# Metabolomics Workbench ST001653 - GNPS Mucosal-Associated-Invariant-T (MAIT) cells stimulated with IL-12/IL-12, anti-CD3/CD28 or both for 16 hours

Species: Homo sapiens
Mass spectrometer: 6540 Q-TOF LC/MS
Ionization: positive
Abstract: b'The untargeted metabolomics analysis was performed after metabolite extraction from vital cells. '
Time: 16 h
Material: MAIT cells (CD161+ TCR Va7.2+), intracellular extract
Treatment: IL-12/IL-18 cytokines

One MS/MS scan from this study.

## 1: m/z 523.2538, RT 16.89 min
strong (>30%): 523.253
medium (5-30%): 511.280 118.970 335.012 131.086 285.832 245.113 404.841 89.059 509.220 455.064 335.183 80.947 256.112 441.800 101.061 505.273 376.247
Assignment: Small ions: 131.086 C10H11+, 89.059 C4H9O2+. Commonly read as 89.059 (polyethylene glycol unit), though other structures fit. No formula scored well. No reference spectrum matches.
